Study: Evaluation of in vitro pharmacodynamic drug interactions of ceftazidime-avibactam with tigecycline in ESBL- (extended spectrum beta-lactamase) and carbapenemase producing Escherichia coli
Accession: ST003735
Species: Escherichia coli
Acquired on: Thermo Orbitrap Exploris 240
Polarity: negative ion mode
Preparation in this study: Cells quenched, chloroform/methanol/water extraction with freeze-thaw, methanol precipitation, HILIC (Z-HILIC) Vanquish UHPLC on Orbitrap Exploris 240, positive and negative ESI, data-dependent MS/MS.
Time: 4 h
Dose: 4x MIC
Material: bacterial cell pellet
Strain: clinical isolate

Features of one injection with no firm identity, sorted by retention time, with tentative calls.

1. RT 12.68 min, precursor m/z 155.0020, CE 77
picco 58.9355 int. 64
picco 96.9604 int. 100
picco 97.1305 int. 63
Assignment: Ion formula probably C3H7O5S-.

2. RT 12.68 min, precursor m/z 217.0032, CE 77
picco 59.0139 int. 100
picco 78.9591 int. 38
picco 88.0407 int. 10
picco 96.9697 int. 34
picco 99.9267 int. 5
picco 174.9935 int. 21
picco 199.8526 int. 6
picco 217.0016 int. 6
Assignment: Likely inorganic or metal-containing ion. This scan alone may not settle the call.

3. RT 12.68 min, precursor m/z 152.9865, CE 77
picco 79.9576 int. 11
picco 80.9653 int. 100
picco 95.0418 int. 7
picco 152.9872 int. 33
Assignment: Ion C3H5O5S-, likely [M-H]- of C3H6O5S; structure open.
Peak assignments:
- 80.9653: HO3S-
- 152.9872: precursor
Chance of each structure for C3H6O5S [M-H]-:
- 2-oxopropyl hydrogen sulfate, CC(=O)COS(=O)(=O)O: 27%
- 3-Sulfopropanoic acid, O=C(O)CCS(=O)(=O)O: 13%
- 3-sulfolactaldehyde, O=CC(O)CS(=O)(=O)O: 7%
- 2-methoxy-2-oxoethanesulfonic acid, COC(=O)CS(=O)(=O)O: 3%
- not listed: 50%

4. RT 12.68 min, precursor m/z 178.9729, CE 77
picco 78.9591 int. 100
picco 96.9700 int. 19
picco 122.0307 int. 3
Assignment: Ion formula probably C2H5NaO6P-. Another ion of the same compound would help confirm this. The spectrum may be mixed.
Peak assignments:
- 78.9591: O3P-
- 96.9700: H2O4P-

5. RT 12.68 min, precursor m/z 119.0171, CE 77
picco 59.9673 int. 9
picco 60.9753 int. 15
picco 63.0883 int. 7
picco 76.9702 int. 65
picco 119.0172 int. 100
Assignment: Ion formula probably C4H7O2S-. Class: Sulfonyls.
Peak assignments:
- 60.9753: CHOS-
- 76.9702: CHO2S-
- 119.0172: precursor

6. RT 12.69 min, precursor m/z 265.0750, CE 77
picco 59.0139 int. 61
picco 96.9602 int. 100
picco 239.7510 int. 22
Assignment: The ion is C10H17O6S-. This scan alone may not settle the call.
Peak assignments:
- 59.0139: C2H3O2-
- 96.9602: HO4S-

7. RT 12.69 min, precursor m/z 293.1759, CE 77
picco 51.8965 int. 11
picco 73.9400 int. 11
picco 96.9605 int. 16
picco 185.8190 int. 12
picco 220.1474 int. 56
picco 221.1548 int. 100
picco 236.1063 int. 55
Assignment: Candidate ion formulas, none certain: C17H25O4- (64% of fragment height).

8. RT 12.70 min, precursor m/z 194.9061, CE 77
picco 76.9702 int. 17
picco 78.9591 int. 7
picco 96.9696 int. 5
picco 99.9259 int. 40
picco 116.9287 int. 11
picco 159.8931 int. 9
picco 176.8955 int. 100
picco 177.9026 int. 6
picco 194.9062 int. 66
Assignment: Likely inorganic or metal-containing ion.
